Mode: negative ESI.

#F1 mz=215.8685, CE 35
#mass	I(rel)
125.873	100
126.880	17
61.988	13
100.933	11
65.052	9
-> Reads as inorganic or metal-containing ion. (p = 0.80). Retention 13.3 min.

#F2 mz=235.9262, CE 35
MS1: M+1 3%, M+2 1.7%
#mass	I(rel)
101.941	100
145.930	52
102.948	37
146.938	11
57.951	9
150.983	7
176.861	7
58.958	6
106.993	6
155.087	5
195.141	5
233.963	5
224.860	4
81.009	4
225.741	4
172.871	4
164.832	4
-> Reads as inorganic or metal-containing ion. (p = 0.80). Retention 13.3 min.

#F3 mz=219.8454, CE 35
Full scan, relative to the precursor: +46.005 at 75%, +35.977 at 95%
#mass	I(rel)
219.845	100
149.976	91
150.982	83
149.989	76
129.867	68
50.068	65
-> Reads as inorganic or metal-containing ion. (p = 0.65). Retention 13.3 min.

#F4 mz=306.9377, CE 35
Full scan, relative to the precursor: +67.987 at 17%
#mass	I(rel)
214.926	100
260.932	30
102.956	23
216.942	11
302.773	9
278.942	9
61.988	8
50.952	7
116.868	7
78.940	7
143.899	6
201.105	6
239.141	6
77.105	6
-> Reads as inorganic or metal-containing ion. (p = 0.80). Retention 13.3 min.

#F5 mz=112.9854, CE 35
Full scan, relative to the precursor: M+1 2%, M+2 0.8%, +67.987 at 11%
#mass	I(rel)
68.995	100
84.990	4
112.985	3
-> [M-H]- of C2HF3O2, probably Trifluoroacetic acid, O=C(O)C(F)(F)F. Likely class: Carboxylic acids and derivatives. (p = 0.81). Retention 13.3 min.
Annotated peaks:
- 112.985: C2F3O2- precursor
- 84.990: CF3O-
- 68.995: CF3-
Structure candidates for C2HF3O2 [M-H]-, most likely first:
- Trifluoroacetic acid, O=C(O)C(F)(F)F, p=0.81
- none of these, p=0.19

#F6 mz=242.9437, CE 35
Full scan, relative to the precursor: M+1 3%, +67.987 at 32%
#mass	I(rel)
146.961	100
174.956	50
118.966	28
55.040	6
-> Reads as inorganic or metal-containing ion. A better scan would help confirm this. (p = 0.78). Retention 13.3 min.

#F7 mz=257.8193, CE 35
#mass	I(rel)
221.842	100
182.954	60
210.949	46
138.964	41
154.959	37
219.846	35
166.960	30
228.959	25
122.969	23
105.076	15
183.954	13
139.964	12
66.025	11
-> Reads as inorganic or metal-containing ion. (p = 0.80). Retention 13.3 min.

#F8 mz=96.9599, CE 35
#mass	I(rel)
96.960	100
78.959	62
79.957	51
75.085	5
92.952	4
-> Reads as inorganic or metal-containing ion. (p = 0.65). Retention 13.3 min.

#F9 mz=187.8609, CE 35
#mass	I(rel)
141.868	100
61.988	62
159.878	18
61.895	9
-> Reads as inorganic or metal-containing ion. (p = 0.80). Retention 13.3 min.

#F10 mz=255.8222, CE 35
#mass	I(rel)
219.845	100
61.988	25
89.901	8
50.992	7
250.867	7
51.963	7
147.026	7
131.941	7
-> Reads as inorganic or metal-containing ion. (p = 0.65). Retention 13.3 min.

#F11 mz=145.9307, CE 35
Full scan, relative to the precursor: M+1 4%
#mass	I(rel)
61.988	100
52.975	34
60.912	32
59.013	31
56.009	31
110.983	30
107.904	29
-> Reads as inorganic or metal-containing ion. (p = 0.65). Retention 13.3 min.

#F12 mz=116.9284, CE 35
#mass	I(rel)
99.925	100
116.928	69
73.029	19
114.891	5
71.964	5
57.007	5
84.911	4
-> Reads as inorganic or metal-containing ion. (p = 0.65). Retention 13.3 min.

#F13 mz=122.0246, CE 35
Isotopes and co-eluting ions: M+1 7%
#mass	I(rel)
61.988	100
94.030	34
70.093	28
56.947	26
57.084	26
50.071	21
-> Ion formula C6H4NO2-; adduct and structure open. A better scan would help confirm this. Some main peaks are unassigned, so the spectrum may be mixed. Retention 13.3 min.

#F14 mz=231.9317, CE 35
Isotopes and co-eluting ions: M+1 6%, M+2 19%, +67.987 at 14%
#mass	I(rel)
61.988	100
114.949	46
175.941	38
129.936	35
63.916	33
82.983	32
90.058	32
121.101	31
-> Reads as inorganic or metal-containing ion. (p = 0.65). Retention 13.3 min.

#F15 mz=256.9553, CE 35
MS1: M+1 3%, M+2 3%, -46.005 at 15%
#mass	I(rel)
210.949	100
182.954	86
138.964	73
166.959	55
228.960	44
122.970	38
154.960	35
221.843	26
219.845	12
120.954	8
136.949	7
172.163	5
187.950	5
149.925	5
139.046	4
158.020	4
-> Reads as inorganic or metal-containing ion. (p = 0.80). Retention 13.3 min.

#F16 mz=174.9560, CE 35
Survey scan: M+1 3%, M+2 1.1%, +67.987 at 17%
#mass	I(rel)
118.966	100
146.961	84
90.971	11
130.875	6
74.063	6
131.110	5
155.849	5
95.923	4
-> Reads as calcium adduct ion (CaC3H3O6-). (p = 0.89). Retention 13.3 min.

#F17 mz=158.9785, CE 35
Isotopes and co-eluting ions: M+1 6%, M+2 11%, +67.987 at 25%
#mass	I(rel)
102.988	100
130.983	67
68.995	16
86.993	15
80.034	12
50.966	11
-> Reads as magnesium adduct ion (MgC3H3O6-). A better scan would help confirm this. (p = 0.84). Retention 13.2 min.

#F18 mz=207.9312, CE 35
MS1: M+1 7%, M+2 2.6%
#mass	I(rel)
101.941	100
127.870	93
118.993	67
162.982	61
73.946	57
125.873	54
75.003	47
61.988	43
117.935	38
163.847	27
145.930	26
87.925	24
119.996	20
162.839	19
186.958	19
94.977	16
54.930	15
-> Reads as inorganic or metal-containing ion. (p = 0.80). Retention 13.2 min.

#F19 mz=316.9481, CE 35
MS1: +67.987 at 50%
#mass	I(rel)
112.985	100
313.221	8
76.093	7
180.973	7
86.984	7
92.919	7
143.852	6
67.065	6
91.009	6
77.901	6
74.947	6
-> Reads as inorganic or metal-containing ion. (p = 0.65). Retention 13.3 min.

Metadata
Organism or sample type: Vibrio cholerae
Acquired on: Thermo Fusion Orbitrap
Study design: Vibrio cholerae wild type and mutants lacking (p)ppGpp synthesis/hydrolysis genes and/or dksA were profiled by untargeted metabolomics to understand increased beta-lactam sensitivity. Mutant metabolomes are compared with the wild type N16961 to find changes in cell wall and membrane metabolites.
Sample: material: bacterial cells; strain: N16961 background; method: rp neg; sample source: Bacterial origin; factor: mutanat
Data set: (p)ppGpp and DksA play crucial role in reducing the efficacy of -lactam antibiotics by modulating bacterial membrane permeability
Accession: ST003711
